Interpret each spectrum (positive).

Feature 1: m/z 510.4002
57.070  35 "C4H9+", 59.050  4 "C3H7O+", 71.086  40 "C5H11+", 73.029  47 "C3H5O2+", 73.065  5 "C4H9O+", 85.101  29 "C6H13+", 87.044  10 "C4H7O2+", 89.060  100 "C4H9O2+", 91.892  4, 103.039  4 "C4H7O3+", 103.075  4 "C5H11O2+", 113.132  5 "C8H17+", 133.086  57 "C6H13O3+", 177.112  18 "C8H17O4+", 195.122  5 "C8H19O5+", 205.107  6 "C9H17O5+", 222.827  4, 239.151  4, 270.005  4, 283.175  34 "C12H27O7+", 319.374  4, 410.920  5, 451.488  5, 490.023  4, 510.399  5 "C26H56NO8+ precursor"
-> Ion C26H56NO8+, likely [M+NH4]+ of C26H52O8; structure open. Eluted at 6.4 min.
Chance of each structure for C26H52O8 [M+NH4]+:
CCCCCCCCCCCCCC(=O)OCCOCCOCCOCCOCCOCCO, p=30%
none of these, p=70%

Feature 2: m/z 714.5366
57.070  9 "C4H9+", 86.043  4, 87.044  7 "C4H7O2+", 89.060  28 "C4H9O2+", 133.086  13 "C6H13O3+", 233.759  4, 280.908  5, 283.263  100 "C18H35O2+"
-> Likely CCCCCCCCCCCCCCCC(=O)OCCOCCOCCOCCOCCOCCOCCOCCOCCOCCO or a close isomer (C36H72O12, [M+NH4]+). Eluted at 6.6 min.
Chance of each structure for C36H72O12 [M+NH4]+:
CCCCCCCCCCCCCCCC(=O)OCCOCCOCCOCCOCCOCCOCCOCCOCCOCCO, p=71%
none of these, p=29%

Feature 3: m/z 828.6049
89.060  22 "C4H9O2+", 107.071  4, 133.086  20 "C6H13O3+", 309.279  100 "C20H37O2+", 458.119  5, 503.825  5, 565.506  5
-> [M+NH4]+ of C42H82O14; a weak lead is CCCCCCCCC=CCCCCCCCC(=O)OCCOCCOCCOCCOCCOCCOCCOCCOCCOCCOCCOCCO or something close to it. Eluted at 6.7 min.
Chance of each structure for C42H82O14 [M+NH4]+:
CCCCCCCCC=CCCCCCCCC(=O)OCCOCCOCCOCCOCCOCCOCCOCCOCCOCCOCCOCCO, p=65%
none of these, p=35%

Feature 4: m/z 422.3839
57.070  15 "C4H9+", 71.086  24 "C5H11+", 85.101  23 "C6H13+", 89.060  100, 95.085  4, 97.101  4, 107.070  6 "C4H11O3+", 109.101  4, 133.086  35, 177.112  12, 180.990  5, 195.122  31 "C8H19O5+", 234.194  4, 347.074  5, 405.357  17 "C23H49O5+ (NH3 lost)", 406.341  5
-> Likely 2-[2-[2-(2-pentadecoxyethoxy)ethoxy]ethoxy]ethanol, CCCCCCCCCCCCCCCOCCOCCOCCOCCO or a close isomer (C23H48O5, [M+NH4]+). Eluted at 6.8 min.
Chance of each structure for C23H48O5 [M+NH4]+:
2-[2-[2-(2-pentadecoxyethoxy)ethoxy]ethoxy]ethanol, CCCCCCCCCCCCCCCOCCOCCOCCOCCO, p=70%
none of these, p=30%

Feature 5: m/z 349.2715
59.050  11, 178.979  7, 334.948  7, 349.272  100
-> The ion is C20H38NaO3+. Another ion of the same compound would help confirm this. Eluted at 6.8 min.

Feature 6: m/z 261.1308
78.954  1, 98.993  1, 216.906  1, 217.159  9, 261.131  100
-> Tentative composition C10H22NaO6+. Another ion of the same compound would help confirm this. Eluted at 6.8 min.

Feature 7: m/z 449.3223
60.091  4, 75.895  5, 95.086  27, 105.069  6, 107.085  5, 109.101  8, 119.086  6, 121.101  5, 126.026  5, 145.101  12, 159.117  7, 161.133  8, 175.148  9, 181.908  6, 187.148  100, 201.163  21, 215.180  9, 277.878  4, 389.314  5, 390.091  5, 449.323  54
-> Small ions: 161.133 C12H17+, 159.117 C12H15+, 145.101 C11H13+, 121.101 C9H13+, 119.086 C9H11+, 109.101 C8H13+, 107.085 C8H11+, 105.069 C8H9+, 95.086 C7H11+. Formula candidates: C22H45N2O7+ (79% of fragment height). Eluted at 6.9 min.

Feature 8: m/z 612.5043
57.070  24 "C4H9+", 71.086  24 "C5H11+", 73.065  7 "C4H9O+", 83.085  5 "C6H11+", 85.101  17 "C6H13+", 87.044  8 "C4H7O2+", 89.060  100, 97.102  9 "C7H13+", 133.086  52, 177.112  15, 310.003  4
-> [M+NH4]+ of C32H66O9; a weak lead is CCCCCCCCCCCCCCCCOCCOCCOCCOCCOCCOCCOCCOCCO or something close to it. Eluted at 6.9 min.
Chance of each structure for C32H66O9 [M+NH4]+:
CCCCCCCCCCCCCCCCOCCOCCOCCOCCOCCOCCOCCOCCO, p=70%
none of these, p=30%

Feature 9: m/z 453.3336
95.085  13 "C7H11+", 101.962  6, 164.800  6, 203.179  13 "C15H23+", 245.924  6, 453.335  100 "C28H46NaO3+ precursor"
-> Tentative composition C28H46NaO3+. A better scan would help confirm this. Eluted at 7.0 min.

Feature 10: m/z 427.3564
57.070  13 "C4H9+", 69.070  12 "C5H9+", 71.086  7 "C5H11+", 81.070  15 "C6H9+", 85.102  6 "C6H13+", 93.070  6 "C7H9+", 95.086  19 "C7H11+", 97.065  8 "C6H9O+", 97.101  6 "C7H13+", 105.070  6 "C8H9+", 107.085  9 "C8H11+", 109.101  15 "C8H13+", 119.085  9 "C9H11+", 121.101  6 "C9H13+", 123.117  9 "C9H15+", 133.102  7 "C10H13+", 135.117  5 "C10H15+", 145.102  6 "C11H13+", 147.117  7 "C11H15+", 159.117  7 "C12H15+", 173.096  8 "C12H13O+", 191.108  8 "C12H15O2+", 287.200  6 "C19H27O2+", 371.406  5, 381.350  13 "C28H45+ (CH2O2 lost)", 391.339  6, 409.346  10 "C29H45O+ (H2O lost)", 427.358  100 "C29H47O2+ precursor"
-> Tentatively Stigmast-4-ene-3,6-dione, CCC(CCC(C)C1CCC2C3CC(=O)C4=CC(=O)CCC4(C)C3CCC12C)C(C)C (C29H46O2, [M+H]+). Eluted at 7.2 min.
Chance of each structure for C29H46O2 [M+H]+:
Stigmast-4-ene-3,6-dione, CCC(CCC(C)C1CCC2C3CC(=O)C4=CC(=O)CCC4(C)C3CCC12C)C(C)C, p=65%
CCC(CCC(C)C1CCC2(C)C1CCC1C2CC(=O)C2=CC(=O)CCC21C)C(C)C, p=6%
Stigmast-5-ene-3,7-dione, CCC(CCC(C)C1CCC2C3C(=O)C=C4CC(=O)CCC4(C)C3CCC12C)C(C)C, p=4%
none of these, p=25%

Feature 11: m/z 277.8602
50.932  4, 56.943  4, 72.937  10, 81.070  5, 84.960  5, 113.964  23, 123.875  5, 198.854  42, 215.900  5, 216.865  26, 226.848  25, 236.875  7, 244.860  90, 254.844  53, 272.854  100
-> Reads as inorganic or metal-containing ion. Eluted at 10.3 min.

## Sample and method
Source: Homo sapiens
MS platform: Q Exactive
Time: day 2
Treatment: bacteriophage therapy with antibiotics
Method: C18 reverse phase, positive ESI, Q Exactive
Material: nasal cavity swab
Extract: ethanol-water (1:1)
Clinical group: Staphylococcus aureus device infection
Data set: Bacteriophage
Tags: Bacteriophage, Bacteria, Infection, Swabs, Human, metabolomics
